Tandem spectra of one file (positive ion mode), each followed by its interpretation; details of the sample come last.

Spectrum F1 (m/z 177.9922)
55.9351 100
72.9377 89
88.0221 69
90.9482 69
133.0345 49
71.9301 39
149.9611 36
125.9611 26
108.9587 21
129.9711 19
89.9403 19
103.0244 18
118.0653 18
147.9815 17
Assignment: Likely inorganic or metal-containing ion. (p = 0.80). RT = 1.2 min

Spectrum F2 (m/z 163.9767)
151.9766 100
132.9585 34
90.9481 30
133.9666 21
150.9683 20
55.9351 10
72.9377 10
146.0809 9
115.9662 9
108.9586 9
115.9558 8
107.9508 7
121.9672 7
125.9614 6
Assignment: Likely inorganic or metal-containing ion. (p = 0.80). RT = 1.3 min

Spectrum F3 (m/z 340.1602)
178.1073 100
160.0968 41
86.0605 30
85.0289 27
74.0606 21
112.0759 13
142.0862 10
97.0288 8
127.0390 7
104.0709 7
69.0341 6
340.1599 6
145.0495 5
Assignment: Ion C13H26NO9+, likely [M+H]+ of C13H25NO9; structure open. (p = 0.86). RT = 0.7 min.
Fragment ions: 340.1599 C13H26NO9+ precursor | 178.1073 C7H16NO4+ | 160.0968 C7H14NO3+ | 145.0495 C6H9O4+ | 142.0862 C7H12NO2+ | 127.0390 C6H7O3+ | 112.0759 C6H10NO+ | 104.0709 C4H10NO2+ | 97.0288 C5H5O2+ | 86.0605 C4H8NO+ | 85.0289 C4H5O2+ | 74.0606 C3H8NO+ | 69.0341 C4H5O+

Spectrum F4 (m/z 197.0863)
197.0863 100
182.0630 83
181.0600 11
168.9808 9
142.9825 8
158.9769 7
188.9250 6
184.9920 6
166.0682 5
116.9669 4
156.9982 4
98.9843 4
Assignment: Ion formula C7H10N5O2+; adduct and structure open. The selected precursor is its M+1 isotope peak. RT = 1.2 min

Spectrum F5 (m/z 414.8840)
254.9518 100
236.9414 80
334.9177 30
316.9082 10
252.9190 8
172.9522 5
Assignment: Likely inorganic or metal-containing ion. (p = 0.80). RT = 0.8 min

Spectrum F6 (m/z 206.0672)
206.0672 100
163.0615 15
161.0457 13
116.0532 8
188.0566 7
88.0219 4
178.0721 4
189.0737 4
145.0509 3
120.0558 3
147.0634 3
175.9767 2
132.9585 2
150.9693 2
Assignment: Tentative composition C8H8N5O2+. The call may need more than this one scan. (p = 0.84). RT = 1.5 min.
Ranked candidates for C8H7N5O2 [M+H]+: 6-acetyl-2-amino-3H-pteridin-4-one, CC(=O)c1cnc2nc(N)[nH]c(=O)c2n1: 21% | 7-acetyl-2-amino-3H-pteridin-4-one, CC(=O)c1cnc2c(=O)[nH]c(N)nc2n1: 8% | fpreQ1, NC1=NC(=O)C2=C(CNC=O)C=NC2=N1: 8% | none of these: 63%
Fragment ions: 206.0672 C8H8N5O2+ precursor | 188.0566 C8H6N5O+ (loss of H2O) | 178.0721 C7H8N5O+ (loss of CO) | 163.0615 C7H7N4O+ (loss of HNCO) | 161.0457 C7H5N4O+ (loss of CH3NO) | 145.0509 C7H5N4+ (loss of CH3NO2) | 120.0558 C6H6N3+ (loss of C2H2N2O2)

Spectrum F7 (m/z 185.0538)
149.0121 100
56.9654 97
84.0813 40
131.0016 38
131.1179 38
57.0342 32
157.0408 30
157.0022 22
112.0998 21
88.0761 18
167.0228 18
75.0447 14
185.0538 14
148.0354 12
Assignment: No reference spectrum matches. Formula: undetermined. By mass alone: 88.0761 C4H10NO+, 75.0447 C3H7O2+. RT = 0.7 min

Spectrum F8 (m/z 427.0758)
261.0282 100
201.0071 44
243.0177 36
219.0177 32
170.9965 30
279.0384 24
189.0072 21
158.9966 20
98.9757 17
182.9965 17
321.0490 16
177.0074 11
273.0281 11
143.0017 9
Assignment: Likely metal adduct ion. (p = 0.58). RT = 0.7 min

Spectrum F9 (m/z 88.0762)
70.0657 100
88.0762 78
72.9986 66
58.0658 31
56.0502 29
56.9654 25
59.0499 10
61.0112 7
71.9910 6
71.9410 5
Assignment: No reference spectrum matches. Formula: undetermined. Precursor loses H2O to 70.0657, CH2O to 58.0658, CH4O to 56.0502. By mass alone: 70.0657 C4H8N+. Often a marker: 70.0657 (proline immonium); isomers are possible. RT = 0.9 min

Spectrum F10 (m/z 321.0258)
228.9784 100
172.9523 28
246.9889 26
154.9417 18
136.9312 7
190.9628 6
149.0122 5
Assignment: Likely inorganic or metal-containing ion. (p = 0.80). RT = 0.7 min

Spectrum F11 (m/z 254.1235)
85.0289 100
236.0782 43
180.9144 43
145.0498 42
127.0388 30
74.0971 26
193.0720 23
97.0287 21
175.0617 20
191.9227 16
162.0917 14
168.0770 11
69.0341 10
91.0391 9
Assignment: Tentative composition C9H20NO7+. (p = 0.53). RT = 0.8 min.
Ranked candidates for C9H16O7 [M+NH4]+: OCC1OC(OC2CC2O)C(O)C(O)C1O: 22% | COC1OC(CO)C(OC(C)=O)C(O)C1O: 6% | none of these: 72%
Fragment ions: 193.0720 C7H13O6+ (loss of C2H7NO) | 145.0498 C6H9O4+ | 127.0388 C6H7O3+ | 97.0287 C5H5O2+ | 91.0391 C3H7O3+ | 85.0289 C4H5O2+ | 74.0971 C4H12N+ | 69.0341 C4H5O+

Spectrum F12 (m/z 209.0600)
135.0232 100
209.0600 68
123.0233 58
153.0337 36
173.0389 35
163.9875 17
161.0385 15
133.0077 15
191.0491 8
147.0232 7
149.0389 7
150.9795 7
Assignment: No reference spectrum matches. Ranked ion formulas (unconfirmed): C14H9O2+ 0.87. Precursor loses 2 H2O to 173.0389. RT = 1.0 min

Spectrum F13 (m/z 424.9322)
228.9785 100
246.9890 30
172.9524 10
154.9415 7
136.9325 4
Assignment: Likely inorganic or metal-containing ion. (p = 0.65). RT = 0.8 min

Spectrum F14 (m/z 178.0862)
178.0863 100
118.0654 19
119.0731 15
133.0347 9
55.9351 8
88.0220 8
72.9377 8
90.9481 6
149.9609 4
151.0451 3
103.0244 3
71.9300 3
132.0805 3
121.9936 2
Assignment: Ion formula C10H12NO2+; adduct and structure open. RT = 1.0 min

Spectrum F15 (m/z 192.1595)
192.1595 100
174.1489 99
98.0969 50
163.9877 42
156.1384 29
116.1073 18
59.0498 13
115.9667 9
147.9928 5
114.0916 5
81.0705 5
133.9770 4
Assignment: Likely Triisopropanolamine, CC(O)CN(CC(C)O)CC(C)O or a close isomer (C9H21NO3, [M+H]+). Class: Organonitrogen compounds. (p = 0.72). RT = 0.8 min.
Ranked candidates for C9H21NO3 [M+H]+: Triisopropanolamine, CC(O)CN(CC(C)O)CC(C)O: 43% | none of these: 57%
Fragment ions: 192.1595 C9H22NO3+ precursor | 174.1489 C9H20NO2+ (loss of H2O) | 156.1384 C9H18NO+ (loss of 2 H2O) | 116.1073 C6H14NO+ (loss of C3H8O2) | 114.0916 C6H12NO+ (loss of C3H10O2) | 98.0969 C6H12N+ (loss of C3H10O3) | 81.0705 C6H9+ | 59.0498 C3H7O+

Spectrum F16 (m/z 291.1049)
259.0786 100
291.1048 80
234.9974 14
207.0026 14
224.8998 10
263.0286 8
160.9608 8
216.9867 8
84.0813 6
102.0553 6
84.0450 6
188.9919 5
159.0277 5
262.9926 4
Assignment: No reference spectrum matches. Ranked ion formulas (unconfirmed): C16H19O3S+ 0.11. Precursor loses CH4O to 259.0786. By mass alone: 102.0553 C4H8NO2+, 84.0813 C5H10N+, 84.0450 C4H6NO+. RT = 0.7 min

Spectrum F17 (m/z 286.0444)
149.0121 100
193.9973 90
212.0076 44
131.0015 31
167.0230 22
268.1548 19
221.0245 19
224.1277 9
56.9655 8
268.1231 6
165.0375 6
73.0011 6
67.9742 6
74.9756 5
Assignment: Likely metal adduct ion. (p = 0.62). RT = 1.3 min

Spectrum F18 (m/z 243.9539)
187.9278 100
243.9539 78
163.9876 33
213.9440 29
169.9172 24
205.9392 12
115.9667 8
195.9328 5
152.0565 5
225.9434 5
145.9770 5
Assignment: Likely inorganic or metal-containing ion. (p = 0.80). RT = 0.8 min

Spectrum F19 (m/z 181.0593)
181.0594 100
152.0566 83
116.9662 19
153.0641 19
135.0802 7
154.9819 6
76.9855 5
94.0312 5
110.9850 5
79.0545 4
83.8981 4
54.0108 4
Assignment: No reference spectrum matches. Formula: undetermined. Precursor loses CO to 153.0641. By mass alone: 79.0545 C6H7+. RT = 1.1 min

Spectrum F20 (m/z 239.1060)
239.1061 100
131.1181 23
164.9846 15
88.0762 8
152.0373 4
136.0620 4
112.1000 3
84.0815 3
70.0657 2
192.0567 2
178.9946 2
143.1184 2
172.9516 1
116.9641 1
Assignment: Likely 4-(2-Hydroxyethyl)-1-piperazineethanesulfonic acid, O=S(=O)(O)CCN1CCN(CCO)CC1 (C8H18N2O4S, [M+H]+). Class: Diazinanes. (p = 0.79). RT = 0.8 min.
Ranked candidates for C8H18N2O4S [M+H]+: 4-(2-Hydroxyethyl)-1-piperazineethanesulfonic acid, O=S(=O)(O)CCN1CCN(CCO)CC1: 79% | 1-[4-(2-hydroxyethyl)piperazin-1-yl]ethanesulfonic acid, CC(N1CCN(CCO)CC1)S(=O)(=O)O: 3% | none of these: 18%
Fragment ions: 239.1061 C8H19N2O4S+ precursor | 152.0373 C4H10NO3S+ (loss of C4H9NO) | 143.1184 C7H15N2O+ (loss of CH4O3S) | 131.1181 C6H15N2O+ | 116.9641 C3HO3S+ | 88.0762 C4H10NO+ | 84.0815 C5H10N+ | 70.0657 C4H8N+

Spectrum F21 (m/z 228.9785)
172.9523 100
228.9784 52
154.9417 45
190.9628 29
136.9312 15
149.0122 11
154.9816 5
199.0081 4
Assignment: Likely inorganic or metal-containing ion. (p = 0.80). RT = 0.8 min

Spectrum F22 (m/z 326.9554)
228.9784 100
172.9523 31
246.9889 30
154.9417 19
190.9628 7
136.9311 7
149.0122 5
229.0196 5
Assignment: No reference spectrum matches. Formula: undetermined. Precursor loses HPO3 to 246.9889, H3PO4 to 228.9784. RT = 0.8 min

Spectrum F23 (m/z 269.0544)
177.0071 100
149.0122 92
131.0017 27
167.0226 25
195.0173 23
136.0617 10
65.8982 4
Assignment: Likely metal adduct ion. This scan alone may not settle the call. (p = 0.75). RT = 1.2 min

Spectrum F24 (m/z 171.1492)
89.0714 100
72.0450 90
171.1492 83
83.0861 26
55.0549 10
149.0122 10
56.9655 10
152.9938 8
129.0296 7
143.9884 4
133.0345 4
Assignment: Ion C9H19N2O+, likely [M+H]+ of C9H18N2O; structure open. (p = 0.87). RT = 0.7 min.
Ranked candidates for C9H18N2O [M+H]+: 3-Cyclohexyl-1,1-dimethylurea, CN(C)C(=O)NC1CCCCC1: 27% | none of these: 73%
Fragment ions: 171.1492 C9H19N2O+ precursor | 89.0714 C3H9N2O+ (loss of C6H10) | 83.0861 C6H11+ (loss of C3H8N2O) | 72.0450 C3H6NO+ (loss of C6H13N) | 55.0549 C4H7+

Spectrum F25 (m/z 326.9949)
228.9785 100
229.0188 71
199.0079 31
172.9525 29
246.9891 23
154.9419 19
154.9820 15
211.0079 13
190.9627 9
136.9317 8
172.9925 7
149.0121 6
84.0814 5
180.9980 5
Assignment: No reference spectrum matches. Formula: undetermined. Precursor loses H3PO4 to 229.0188. By mass alone: 84.0814 C5H10N+. RT = 1.0 min

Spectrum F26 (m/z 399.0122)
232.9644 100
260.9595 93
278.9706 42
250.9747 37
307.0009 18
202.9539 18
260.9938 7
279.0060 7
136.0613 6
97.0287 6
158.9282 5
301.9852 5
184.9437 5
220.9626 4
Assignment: Likely inorganic or metal-containing ion. (p = 0.80). RT = 0.7 min

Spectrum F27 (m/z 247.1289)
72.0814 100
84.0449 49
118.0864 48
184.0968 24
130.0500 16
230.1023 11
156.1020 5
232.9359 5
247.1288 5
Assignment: Likely gamma-glutamylvaline, CC(C)C(NC(=O)CCC(N)C(=O)O)C(=O)O (C10H18N2O5, [M+H]+). Class: Carboxylic acids and derivatives. (p = 0.71). RT = 0.8 min.
Ranked candidates for C10H18N2O5 [M+H]+: gamma-glutamylvaline, CC(C)C(NC(=O)CCC(N)C(=O)O)C(=O)O: 71% | 2-amino-5-[[(1S)-1-carboxybutyl]amino]-5-oxopentanoic acid, CCCC(NC(=O)CCC(N)C(=O)O)C(=O)O: 4% | none of these: 25%
Fragment ions: 247.1288 C10H19N2O5+ precursor | 230.1023 C10H16NO5+ (loss of NH3) | 184.0968 C9H14NO3+ (loss of CH5NO2) | 156.1020 C8H14NO2+ (loss of C2H5NO3) | 130.0500 C5H8NO3+ | 118.0864 C5H12NO2+ | 84.0449 C4H6NO+ | 72.0814 C4H10N+ valine immonium

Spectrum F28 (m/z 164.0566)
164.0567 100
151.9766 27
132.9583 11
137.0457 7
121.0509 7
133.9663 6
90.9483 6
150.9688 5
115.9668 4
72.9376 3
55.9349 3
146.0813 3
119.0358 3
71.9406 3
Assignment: Ion formula C6H6N5O+; adduct and structure open. Possibly formed in the source. RT = 1.0 min

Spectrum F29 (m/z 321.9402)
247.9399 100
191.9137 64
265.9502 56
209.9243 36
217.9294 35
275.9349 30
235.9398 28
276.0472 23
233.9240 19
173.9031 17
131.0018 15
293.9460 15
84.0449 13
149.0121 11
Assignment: Likely inorganic or metal-containing ion. (p = 0.65). RT = 0.7 min

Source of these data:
Organism: Synechococcus elongatus
Acquired on: Q Exactive HF
Preparation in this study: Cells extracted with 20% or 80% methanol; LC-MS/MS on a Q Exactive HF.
Run details: genotype: wild type; extract: 80% methanol; strain: PCC 7942
Project: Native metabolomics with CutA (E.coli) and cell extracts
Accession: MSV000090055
